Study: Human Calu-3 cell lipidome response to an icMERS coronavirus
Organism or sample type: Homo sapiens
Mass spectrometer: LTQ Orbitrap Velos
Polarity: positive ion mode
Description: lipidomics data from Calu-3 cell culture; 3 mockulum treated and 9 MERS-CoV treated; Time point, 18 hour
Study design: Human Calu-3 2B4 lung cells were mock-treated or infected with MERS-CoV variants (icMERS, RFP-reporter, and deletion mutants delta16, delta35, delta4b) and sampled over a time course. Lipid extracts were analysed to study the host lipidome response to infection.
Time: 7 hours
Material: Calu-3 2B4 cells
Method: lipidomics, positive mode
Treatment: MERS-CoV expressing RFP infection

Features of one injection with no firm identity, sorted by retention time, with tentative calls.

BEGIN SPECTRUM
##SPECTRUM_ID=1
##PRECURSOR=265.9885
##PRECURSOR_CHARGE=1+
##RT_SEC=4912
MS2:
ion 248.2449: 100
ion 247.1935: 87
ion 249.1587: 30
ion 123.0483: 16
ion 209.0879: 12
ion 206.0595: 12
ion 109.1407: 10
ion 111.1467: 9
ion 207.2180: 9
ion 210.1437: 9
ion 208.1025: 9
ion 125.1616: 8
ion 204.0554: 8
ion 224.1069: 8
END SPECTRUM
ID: Reads as inorganic or metal-containing ion. This scan alone may not settle the call. (p = 0.78)

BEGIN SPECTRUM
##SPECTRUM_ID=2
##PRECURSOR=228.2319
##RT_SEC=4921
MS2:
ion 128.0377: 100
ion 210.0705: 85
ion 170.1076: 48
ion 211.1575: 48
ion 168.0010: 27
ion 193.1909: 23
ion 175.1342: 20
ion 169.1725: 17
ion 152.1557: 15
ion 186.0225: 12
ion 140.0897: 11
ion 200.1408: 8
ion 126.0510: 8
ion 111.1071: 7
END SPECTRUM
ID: Best ion formula, uncertain: C14H30NO+. This scan alone may not settle the call. Some main peaks are unassigned, so the spectrum may be mixed.

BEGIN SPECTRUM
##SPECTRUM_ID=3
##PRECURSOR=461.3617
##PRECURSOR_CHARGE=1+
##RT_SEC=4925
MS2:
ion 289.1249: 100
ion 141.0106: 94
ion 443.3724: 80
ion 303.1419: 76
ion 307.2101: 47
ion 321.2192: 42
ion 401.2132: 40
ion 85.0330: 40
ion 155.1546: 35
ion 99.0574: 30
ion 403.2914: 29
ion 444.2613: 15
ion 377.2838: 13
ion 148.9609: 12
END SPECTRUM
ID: The ion is C29H49O4+. This scan alone may not settle the call. Some main peaks are unassigned, so the spectrum may be mixed.

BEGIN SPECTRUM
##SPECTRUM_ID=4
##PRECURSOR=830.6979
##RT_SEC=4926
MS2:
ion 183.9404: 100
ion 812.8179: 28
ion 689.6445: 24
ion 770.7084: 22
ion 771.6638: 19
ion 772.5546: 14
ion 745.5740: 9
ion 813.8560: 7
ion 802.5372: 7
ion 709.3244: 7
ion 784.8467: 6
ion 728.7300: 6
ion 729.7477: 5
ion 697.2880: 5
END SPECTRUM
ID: Best ion formula, uncertain: C48H97NO7P+. This scan alone may not settle the call.

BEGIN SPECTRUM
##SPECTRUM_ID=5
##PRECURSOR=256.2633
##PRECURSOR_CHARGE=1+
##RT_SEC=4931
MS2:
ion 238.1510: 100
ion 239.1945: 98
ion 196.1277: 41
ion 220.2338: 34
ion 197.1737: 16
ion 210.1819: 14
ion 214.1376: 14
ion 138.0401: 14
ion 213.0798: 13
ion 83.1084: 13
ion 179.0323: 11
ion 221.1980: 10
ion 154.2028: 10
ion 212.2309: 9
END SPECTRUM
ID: Best ion formula, uncertain: C16H34NO+.

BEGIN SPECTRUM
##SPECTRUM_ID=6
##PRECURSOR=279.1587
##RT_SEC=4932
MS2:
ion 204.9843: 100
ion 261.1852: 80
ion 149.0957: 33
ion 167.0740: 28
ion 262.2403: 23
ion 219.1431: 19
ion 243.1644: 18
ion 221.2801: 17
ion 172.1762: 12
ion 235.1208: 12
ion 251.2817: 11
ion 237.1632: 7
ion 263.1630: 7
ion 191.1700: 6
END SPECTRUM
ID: Best ion formula, uncertain: C16H23O4+. Some main peaks are unassigned, so the spectrum may be mixed.

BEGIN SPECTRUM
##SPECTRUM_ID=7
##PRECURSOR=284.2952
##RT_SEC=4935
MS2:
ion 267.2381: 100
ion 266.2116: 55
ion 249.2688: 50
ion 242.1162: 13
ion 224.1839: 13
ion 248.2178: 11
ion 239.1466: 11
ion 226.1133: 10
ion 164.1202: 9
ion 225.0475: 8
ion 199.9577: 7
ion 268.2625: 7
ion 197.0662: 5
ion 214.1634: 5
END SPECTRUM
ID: Best ion formula, uncertain: C18H38NO+. This scan alone may not settle the call. Some main peaks are unassigned, so the spectrum may be mixed.

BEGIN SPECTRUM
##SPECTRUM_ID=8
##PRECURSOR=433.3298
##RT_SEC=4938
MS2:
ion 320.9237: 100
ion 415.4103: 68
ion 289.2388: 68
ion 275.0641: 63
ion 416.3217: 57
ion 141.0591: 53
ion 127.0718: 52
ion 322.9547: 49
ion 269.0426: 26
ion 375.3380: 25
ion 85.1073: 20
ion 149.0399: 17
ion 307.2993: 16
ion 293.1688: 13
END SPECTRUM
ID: Best ion formula, uncertain: C27H45O4+. This scan alone may not settle the call. Some main peaks are unassigned, so the spectrum may be mixed.

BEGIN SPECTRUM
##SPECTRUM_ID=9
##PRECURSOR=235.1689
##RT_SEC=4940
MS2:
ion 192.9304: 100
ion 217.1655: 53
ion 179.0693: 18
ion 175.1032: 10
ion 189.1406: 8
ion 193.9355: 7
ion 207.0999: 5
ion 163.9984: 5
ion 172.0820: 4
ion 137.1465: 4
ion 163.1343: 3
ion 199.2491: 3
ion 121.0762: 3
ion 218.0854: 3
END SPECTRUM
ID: Best ion formula, uncertain: C15H23O2+. This scan alone may not settle the call. Some main peaks are unassigned, so the spectrum may be mixed.

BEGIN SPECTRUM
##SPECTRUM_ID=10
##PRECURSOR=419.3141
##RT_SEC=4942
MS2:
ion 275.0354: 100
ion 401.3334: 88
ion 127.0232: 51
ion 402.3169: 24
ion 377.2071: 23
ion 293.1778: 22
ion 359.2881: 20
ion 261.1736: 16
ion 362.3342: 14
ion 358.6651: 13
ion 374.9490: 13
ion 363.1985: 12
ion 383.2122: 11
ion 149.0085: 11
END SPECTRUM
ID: Best ion formula, uncertain: C26H43O4+. This scan alone may not settle the call. Some main peaks are unassigned, so the spectrum may be mixed.

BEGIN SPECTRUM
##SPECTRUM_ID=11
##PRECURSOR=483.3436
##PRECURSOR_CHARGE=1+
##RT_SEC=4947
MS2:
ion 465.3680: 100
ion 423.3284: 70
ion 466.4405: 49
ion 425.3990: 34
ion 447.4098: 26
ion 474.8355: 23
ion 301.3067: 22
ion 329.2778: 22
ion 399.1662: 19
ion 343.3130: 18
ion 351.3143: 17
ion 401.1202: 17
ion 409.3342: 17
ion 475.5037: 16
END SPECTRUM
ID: Best ion formula, uncertain: C29H48NaO4+. Another ion of the same compound would help confirm this.

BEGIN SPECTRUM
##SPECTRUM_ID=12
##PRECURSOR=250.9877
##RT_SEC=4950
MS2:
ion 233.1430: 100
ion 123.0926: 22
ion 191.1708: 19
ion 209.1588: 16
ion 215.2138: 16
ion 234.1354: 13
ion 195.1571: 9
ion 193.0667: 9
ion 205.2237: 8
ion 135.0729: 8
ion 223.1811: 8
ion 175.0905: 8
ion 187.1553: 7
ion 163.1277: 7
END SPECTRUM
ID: Reads as inorganic or metal-containing ion. This scan alone may not settle the call. (p = 0.78)

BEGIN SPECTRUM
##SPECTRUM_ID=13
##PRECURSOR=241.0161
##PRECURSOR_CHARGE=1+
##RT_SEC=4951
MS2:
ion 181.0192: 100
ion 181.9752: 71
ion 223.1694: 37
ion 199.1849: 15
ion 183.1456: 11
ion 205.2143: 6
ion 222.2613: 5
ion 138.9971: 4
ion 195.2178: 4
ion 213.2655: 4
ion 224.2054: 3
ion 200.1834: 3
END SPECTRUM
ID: Reads as inorganic or metal-containing ion. This scan alone may not settle the call. (p = 0.78)

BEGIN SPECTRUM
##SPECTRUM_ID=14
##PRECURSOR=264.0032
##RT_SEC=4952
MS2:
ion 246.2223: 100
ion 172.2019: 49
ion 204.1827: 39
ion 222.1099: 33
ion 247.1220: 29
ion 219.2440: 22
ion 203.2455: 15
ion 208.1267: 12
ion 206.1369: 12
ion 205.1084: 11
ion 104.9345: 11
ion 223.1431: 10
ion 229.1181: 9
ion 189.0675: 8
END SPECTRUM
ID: Reads as inorganic or metal-containing ion. This scan alone may not settle the call. (p = 0.78)

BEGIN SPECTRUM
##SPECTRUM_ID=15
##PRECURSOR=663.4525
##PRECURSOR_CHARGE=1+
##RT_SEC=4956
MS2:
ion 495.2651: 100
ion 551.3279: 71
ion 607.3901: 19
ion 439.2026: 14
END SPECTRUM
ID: [M+H]+ of C42H63O4P; best candidate, uncertain: Tris(2,4-di-tert-butylphenyl)phosphate, CC(C)(C)c1ccc(OP(=O)(Oc2ccc(C(C)(C)C)cc2C(C)(C)C)Oc2ccc(C(C)(C)C)cc2C(C)(C)C)c(C(C)(C)C)c1. Class: Organic phosphoric acids and derivatives. (p = 0.54).
Assigned peaks: 607.3901 C38H56O4P+; 551.3279 C34H48O4P+; 495.2651 C30H40O4P+; 439.2026 C26H32O4P+
Structure candidates for C42H63O4P [M+H]+, most likely first: Tris(2,4-di-tert-butylphenyl)phosphate, CC(C)(C)c1ccc(OP(=O)(Oc2ccc(C(C)(C)C)cc2C(C)(C)C)Oc2ccc(C(C)(C)C)cc2C(C)(C)C)c(C(C)(C)C)c1 54%; tris(3,5-ditert-butylphenyl) phosphate, CC(C)(C)c1cc(OP(=O)(Oc2cc(C(C)(C)C)cc(C(C)(C)C)c2)Oc2cc(C(C)(C)C)cc(C(C)(C)C)c2)cc(C(C)(C)C)c1 4%; not listed 42%

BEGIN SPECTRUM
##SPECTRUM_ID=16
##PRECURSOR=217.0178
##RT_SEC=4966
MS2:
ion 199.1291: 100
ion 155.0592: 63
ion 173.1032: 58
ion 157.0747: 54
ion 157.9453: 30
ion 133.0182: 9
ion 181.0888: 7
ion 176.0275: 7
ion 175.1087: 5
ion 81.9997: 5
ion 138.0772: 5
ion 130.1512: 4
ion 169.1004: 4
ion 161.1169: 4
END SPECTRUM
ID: Neutral losses: C3H9N to 157.9453. Formula: undetermined. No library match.

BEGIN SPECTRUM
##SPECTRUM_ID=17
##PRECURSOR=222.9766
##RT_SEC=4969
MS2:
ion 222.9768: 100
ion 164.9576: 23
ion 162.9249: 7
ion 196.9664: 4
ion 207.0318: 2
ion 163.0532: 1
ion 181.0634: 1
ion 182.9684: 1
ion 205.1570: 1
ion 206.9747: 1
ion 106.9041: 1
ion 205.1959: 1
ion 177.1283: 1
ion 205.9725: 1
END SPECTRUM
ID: Reads as inorganic or metal-containing ion. (p = 0.80)

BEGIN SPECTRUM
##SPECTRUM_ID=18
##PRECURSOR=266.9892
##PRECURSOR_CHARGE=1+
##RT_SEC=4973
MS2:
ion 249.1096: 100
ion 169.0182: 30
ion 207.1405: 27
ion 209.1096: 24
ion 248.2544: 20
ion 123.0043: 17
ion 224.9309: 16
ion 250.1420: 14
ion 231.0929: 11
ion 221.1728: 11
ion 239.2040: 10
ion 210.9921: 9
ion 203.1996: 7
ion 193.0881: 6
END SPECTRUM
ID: Reads as inorganic or metal-containing ion. This scan alone may not settle the call. (p = 0.78)

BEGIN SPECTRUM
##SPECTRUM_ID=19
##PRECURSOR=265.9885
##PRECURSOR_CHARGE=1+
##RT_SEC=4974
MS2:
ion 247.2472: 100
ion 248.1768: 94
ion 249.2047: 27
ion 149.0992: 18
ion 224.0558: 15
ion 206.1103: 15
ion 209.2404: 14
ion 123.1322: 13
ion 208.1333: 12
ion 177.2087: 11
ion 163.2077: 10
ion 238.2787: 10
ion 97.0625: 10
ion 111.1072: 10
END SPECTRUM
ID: Reads as inorganic or metal-containing ion. This scan alone may not settle the call. (p = 0.78)

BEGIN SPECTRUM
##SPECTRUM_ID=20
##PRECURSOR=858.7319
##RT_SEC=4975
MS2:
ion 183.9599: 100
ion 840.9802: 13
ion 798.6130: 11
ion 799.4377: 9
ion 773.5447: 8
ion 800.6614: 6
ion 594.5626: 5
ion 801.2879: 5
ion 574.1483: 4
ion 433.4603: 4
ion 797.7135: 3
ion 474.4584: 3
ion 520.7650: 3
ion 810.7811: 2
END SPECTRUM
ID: Best ion formula, uncertain: C50H101NO7P+. Another ion of the same compound would help confirm this. Some main peaks are unassigned, so the spectrum may be mixed.

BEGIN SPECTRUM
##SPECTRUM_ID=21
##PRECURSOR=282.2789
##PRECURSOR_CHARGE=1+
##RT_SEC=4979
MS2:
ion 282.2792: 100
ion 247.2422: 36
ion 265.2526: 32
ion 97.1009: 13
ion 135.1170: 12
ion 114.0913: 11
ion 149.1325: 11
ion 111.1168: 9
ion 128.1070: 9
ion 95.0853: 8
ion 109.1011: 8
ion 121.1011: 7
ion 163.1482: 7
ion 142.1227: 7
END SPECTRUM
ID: Tentatively the lipid FA 18:1 amide (C18H35NO, [M+H]+). (p = 0.61).
Assigned peaks: 282.2792 C18H36NO+ (precursor); 265.2526 C18H33O+; 247.2422 C18H31+; 149.1325 C11H17+; 142.1227 C8H16NO+; 135.1170 C10H15+; 128.1070 C7H14NO+; 121.1011 C9H13+; 114.0913 C6H12NO+; 111.1168 C8H15+; 109.1011 C8H13+; 97.1009 C7H13+; 95.0853 C7H11+

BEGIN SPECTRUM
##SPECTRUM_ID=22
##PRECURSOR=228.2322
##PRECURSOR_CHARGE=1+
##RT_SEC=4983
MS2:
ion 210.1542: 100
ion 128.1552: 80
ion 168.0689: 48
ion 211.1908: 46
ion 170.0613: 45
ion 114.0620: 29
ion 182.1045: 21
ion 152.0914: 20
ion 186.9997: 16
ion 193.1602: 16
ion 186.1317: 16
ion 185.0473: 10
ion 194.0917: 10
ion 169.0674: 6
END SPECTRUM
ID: Best ion formula, uncertain: C14H30NO+. Some main peaks are unassigned, so the spectrum may be mixed.

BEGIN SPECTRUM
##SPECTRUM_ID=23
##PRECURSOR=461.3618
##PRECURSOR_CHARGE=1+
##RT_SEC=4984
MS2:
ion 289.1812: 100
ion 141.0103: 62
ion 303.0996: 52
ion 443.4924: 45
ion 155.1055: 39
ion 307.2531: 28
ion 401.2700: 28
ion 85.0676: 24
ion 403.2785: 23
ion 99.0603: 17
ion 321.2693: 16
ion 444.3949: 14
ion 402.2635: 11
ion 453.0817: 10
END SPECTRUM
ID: Best ion formula, uncertain: C29H49O4+. Some main peaks are unassigned, so the spectrum may be mixed.

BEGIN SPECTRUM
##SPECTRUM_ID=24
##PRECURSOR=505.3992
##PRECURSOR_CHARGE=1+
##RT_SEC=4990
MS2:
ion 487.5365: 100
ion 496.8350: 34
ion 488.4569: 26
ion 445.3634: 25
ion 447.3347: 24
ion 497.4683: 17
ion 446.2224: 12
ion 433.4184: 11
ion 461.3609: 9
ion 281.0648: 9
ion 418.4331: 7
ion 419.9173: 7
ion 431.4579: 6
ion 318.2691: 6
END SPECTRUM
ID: Best ion formula, uncertain: C30H53N2O4+. This scan alone may not settle the call.

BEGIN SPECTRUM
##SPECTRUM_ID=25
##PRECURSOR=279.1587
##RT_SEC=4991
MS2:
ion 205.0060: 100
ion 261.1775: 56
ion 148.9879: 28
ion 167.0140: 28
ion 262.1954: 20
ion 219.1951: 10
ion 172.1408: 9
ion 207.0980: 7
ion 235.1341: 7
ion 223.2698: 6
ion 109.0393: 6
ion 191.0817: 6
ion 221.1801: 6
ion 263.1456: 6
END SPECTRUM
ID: The ion is C16H23O4+. This scan alone may not settle the call. Some main peaks are unassigned, so the spectrum may be mixed.

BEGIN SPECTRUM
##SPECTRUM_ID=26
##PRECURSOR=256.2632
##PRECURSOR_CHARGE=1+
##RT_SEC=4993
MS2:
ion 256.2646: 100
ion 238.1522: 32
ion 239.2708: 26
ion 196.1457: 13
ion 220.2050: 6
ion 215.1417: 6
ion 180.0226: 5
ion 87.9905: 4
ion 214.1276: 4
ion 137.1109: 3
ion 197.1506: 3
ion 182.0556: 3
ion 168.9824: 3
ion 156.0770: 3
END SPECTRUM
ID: Best ion formula, uncertain: C16H34NO+. This scan alone may not settle the call.

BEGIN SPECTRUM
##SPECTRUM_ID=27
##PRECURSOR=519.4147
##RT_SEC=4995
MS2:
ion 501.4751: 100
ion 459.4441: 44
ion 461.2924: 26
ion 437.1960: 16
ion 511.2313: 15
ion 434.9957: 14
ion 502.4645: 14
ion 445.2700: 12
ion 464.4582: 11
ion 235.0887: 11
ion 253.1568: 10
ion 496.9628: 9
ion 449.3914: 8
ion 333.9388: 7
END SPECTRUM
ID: Best ion formula, uncertain: C31H55N2O4+. This scan alone may not settle the call.

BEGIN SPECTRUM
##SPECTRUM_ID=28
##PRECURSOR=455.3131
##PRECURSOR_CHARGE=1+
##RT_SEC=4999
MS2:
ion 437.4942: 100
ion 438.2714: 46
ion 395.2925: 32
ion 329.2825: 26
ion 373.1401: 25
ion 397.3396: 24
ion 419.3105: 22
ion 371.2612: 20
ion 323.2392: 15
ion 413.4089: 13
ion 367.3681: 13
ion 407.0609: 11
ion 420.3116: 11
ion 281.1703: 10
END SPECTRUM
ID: Best ion formula, uncertain: C27H44NaO4+. Another ion of the same compound would help confirm this.

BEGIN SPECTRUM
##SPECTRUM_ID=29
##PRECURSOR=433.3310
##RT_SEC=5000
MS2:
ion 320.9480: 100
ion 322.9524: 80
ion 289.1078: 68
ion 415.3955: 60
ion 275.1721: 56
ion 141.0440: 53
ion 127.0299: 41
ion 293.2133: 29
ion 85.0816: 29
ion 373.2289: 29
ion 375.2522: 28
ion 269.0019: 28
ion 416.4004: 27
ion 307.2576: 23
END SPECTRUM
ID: Best ion formula, uncertain: C27H45O4+. This scan alone may not settle the call. Some main peaks are unassigned, so the spectrum may be mixed.
